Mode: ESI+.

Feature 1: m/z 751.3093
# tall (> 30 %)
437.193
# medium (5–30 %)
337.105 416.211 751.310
Candidate ion formulas, none certain: C40H51N2O8S2+ (score 0.24, explains 95%). RT 0.7 min.

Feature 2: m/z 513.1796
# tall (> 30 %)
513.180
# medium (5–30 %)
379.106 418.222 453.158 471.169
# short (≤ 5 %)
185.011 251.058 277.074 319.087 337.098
Losses from the precursor: C2H2O to 471.169, C2H4O2 to 453.158. RT 0.7 min.

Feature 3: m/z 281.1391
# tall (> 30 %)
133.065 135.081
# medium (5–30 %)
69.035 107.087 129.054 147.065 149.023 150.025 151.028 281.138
C15H21O5+; most likely C15H20O5 as [M+H]+. No structure assigned. RT 0.7 min.
Peaks:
  129.054: C6H9O3+
  133.065: C9H9O+
  135.081: C9H11O+
  147.065: C6H11O4+
  149.023: C8H5O3+
  281.138: precursor

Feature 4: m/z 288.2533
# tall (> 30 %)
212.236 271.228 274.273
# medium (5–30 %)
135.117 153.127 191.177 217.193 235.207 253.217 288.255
Ion formula probably C16H34NO3+. RT 0.8 min.

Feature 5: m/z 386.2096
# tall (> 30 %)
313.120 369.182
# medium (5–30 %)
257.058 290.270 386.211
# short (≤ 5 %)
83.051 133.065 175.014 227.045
Ion formula probably C19H33NO5P+. RT 0.8 min.
Peaks:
  175.014: C6H8O4P+
  257.058: C11H14O5P+
  313.120: C15H22O5P+ loss of C4H11N
  369.182: C19H30O5P+ loss of NH3
  386.211: precursor

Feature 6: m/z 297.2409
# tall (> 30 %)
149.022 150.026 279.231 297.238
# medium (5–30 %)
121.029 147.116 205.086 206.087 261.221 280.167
Losses from the precursor: H2O to 279.231. RT 0.8 min.

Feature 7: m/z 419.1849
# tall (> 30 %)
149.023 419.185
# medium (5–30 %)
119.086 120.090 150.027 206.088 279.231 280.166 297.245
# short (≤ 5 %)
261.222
Ion formula probably C24H28NaO5+. This ion alone may not settle the call. RT 0.9 min.

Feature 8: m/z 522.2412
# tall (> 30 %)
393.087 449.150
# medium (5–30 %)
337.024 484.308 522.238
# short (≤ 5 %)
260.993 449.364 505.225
Candidate ion formulas, none certain: C30H37NO5P+ (score 0.09, explains 64%). RT 0.9 min.

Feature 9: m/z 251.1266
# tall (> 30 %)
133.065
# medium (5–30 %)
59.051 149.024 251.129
C14H19O4+; most likely C14H18O4 as [M+H]+. No structure assigned. RT 0.9 min.
Peaks:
  133.065: C9H9O+
  149.024: C8H5O3+
  251.129: precursor

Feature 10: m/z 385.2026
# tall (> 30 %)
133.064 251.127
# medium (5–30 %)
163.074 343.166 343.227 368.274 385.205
C23H29O5+; most likely C23H28O5 as [M+H]+. No structure assigned. RT 1.0 min.
Peaks:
  133.064: C9H9O+
  163.074: C10H11O2+
  251.127: C14H19O4+
  385.205: precursor

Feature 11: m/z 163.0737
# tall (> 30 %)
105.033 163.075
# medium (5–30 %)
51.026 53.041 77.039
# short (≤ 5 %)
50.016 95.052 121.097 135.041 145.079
C10H11O2+; most likely C10H10O2 as [M+H]+. No structure assigned. RT 1.0 min.
Peaks:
  77.039: C6H5+ loss of C4H6O2
  105.033: C7H5O+ loss of C3H6O
  163.075: precursor
Candidates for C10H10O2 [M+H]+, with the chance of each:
  Benzoylacetone, CC(=O)CC(=O)c1ccccc1 (0.21)
  cyclopropyl benzoate, O=C(OC1CC1)c1ccccc1 (0.13)
  5-hex-2-ynylidenefuran-2-one, CCCC#CC=C1C=CC(=O)O1 (0.06)
  Allyl benzoate, C=CCOC(=O)c1ccccc1 (0.06)
  prop-1-en-2-yl benzoate, C=C(C)OC(=O)c1ccccc1 (0.06)
  something else (0.48)

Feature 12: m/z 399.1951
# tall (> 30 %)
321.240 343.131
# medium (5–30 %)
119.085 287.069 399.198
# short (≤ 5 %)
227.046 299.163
Losses from the precursor: C4H8 to 343.131. Low-mass fragments fit 119.085 C9H11+. RT 1.0 min.

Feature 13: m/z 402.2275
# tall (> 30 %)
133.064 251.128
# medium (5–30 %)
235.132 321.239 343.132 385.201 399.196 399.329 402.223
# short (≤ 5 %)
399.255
Ion formula probably C23H32NO5+. RT 1.0 min.
Peaks:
  133.064: C9H9O+
  235.132: C14H19O3+
  251.128: C14H19O4+
  385.201: C23H29O5+ loss of NH3
  402.223: precursor

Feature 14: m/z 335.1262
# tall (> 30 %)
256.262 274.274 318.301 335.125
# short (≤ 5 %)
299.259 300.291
Ion formula probably C19H20NaO4+. This ion alone may not settle the call. Some main peaks are unassigned, so the spectrum may be mixed. RT 1.0 min.

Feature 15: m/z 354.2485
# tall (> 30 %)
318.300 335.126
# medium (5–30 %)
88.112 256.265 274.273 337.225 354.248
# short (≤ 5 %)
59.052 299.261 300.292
Ion formula probably C16H36NO7+. The call may need more than this one scan. Some main peaks are unassigned, so the spectrum may be mixed. RT 1.0 min.

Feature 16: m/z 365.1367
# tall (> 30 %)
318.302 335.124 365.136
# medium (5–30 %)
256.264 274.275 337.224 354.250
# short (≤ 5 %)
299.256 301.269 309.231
Ion formula probably C20H22NaO5+. This ion alone may not settle the call. RT 1.0 min.

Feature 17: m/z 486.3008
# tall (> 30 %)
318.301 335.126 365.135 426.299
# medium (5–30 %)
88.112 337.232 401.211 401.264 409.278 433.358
Low-mass fragments fit 88.112 C5H14N+. RT 1.0 min.

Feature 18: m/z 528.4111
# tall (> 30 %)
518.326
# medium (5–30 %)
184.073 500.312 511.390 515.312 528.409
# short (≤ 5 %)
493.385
Ion formula probably C26H58NO9+. Some main peaks are unassigned, so the spectrum may be mixed. RT 1.0 min.

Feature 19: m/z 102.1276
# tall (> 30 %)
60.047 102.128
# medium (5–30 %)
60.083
Ion formula probably C6H16N+. Some main peaks are unassigned, so the spectrum may be mixed. RT 1.1 min.

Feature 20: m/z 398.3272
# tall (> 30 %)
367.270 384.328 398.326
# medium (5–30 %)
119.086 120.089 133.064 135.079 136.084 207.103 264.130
Low-mass fragments fit 119.086 C9H11+. RT 1.1 min.

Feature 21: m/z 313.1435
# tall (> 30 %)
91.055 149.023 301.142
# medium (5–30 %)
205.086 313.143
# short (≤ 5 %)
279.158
Likely Benzyl butyl phthalate, CCCCOC(=O)c1ccccc1C(=O)OCc1ccccc1 or a close isomer (C19H20O4, [M+H]+). RT 1.1 min.
Peaks:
  91.055: C7H7+
  149.023: C8H5O3+
  205.086: C12H13O3+
  313.143: precursor
Candidates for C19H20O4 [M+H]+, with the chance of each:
  Benzyl butyl phthalate, CCCCOC(=O)c1ccccc1C(=O)OCc1ccccc1 (0.22)
  something else (0.78)

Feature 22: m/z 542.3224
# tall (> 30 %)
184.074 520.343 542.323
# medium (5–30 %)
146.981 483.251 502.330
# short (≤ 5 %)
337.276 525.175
The ion is C26H50NNaO7P+. RT 1.1 min.

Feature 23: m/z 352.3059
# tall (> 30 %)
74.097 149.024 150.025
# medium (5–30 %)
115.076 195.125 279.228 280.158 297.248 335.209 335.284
Ion formula probably C18H42NO5+. The call may need more than this one scan. RT 1.2 min.

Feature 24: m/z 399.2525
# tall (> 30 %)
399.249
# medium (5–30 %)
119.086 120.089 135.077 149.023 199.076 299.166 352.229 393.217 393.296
Ion formula probably C18H40O7P+. RT 1.2 min.

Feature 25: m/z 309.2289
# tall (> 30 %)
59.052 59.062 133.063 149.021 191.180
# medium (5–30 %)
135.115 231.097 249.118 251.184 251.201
Unassigned. RT 1.2 min.

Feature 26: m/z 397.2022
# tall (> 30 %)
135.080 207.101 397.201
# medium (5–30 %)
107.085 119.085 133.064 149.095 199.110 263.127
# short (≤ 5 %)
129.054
Ion formula probably C24H29O5+. RT 1.2 min.
Peaks:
  107.085: C8H11+
  119.085: C9H11+
  129.054: C6H9O3+
  133.064: C9H9O+
  135.080: C9H11O+
  149.095: C10H13O+
  199.110: C14H15O+
  207.101: C12H15O3+
  263.127: C15H19O4+
  397.201: precursor
Candidates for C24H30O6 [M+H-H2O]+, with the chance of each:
  Dimethyldibenzylidene sorbitol, Cc1ccc(C2OC3COC(c4ccc(C)c(C)c4)OC3C(C(O)CO)O2)cc1C (0.10)
  Cc1cc(C)cc(C2OC3COC(c4cc(C)cc(C)c4)OC3C(C(O)CO)O2)c1 (0.03)
  something else (0.87)

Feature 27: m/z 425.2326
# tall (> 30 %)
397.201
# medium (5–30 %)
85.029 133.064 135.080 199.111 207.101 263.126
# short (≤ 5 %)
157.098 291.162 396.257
Losses from the precursor: C2H4 to 397.201. Low-mass fragments fit 85.029 C4H5O2+. RT 1.2 min.

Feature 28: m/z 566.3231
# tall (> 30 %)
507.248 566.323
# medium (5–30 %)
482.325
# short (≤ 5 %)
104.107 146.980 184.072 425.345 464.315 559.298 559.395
A weak lead: LPC 20:4, C28H50NO7P, [M+Na]+. RT 1.2 min.
Peaks:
  104.107: C5H14NO+
  507.248: C25H41NaO7P+ loss of C3H9N
  566.323: precursor

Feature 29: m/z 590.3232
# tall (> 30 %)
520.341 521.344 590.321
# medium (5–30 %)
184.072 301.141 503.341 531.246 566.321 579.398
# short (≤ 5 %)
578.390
Ion formula probably C30H50NNaO7P+. RT 1.2 min.

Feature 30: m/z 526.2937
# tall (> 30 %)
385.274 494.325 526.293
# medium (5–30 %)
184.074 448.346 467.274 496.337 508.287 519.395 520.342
Ion formula probably C27H45NO7P+. RT 1.2 min.

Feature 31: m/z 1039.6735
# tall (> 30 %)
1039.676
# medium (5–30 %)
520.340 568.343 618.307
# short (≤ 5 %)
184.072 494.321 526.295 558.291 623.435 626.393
Ion formula probably C52H101N2O14P2+. This ion alone may not settle the call. RT 1.3 min.

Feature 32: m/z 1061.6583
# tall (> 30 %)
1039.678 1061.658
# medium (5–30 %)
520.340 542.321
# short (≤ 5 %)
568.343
The ion is C52H100N2NaO14P2+. This ion alone may not settle the call. RT 1.3 min.

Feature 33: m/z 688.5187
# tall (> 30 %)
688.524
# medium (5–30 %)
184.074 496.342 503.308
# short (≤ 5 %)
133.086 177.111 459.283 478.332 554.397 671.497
Ion formula probably C34H74NO12+. RT 1.4 min.
Peaks:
  133.086: C6H13O3+
  177.111: C8H17O4+
  184.074: C9H12O4+•
  503.308: C22H47O12+
  671.497: C34H71O12+ loss of NH3
  688.524: precursor
Candidates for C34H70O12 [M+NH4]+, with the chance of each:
  CCCCCCCCCCCCOCCOCCOCCOCCOCCOCCOCCOCCOCCOCCOCCO (0.31)
  CCCCCCCCCCC(C)OCCOCCOCCOCCOCCOCCOCCOCCOCCOCCOCCO (in silico) (0.03)
  something else (0.66)

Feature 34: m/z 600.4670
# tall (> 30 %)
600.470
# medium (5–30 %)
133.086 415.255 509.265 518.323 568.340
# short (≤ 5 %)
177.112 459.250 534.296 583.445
[M+NH4]+ of C30H62O10; a weak lead is Polidocanol, CCCCCCCCCCCCOCCOCCOCCOCCOCCOCCOCCOCCOCCO or something close to it. RT 1.5 min.

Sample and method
Run type: pooled QC
Method: QTOF positive mode
Title: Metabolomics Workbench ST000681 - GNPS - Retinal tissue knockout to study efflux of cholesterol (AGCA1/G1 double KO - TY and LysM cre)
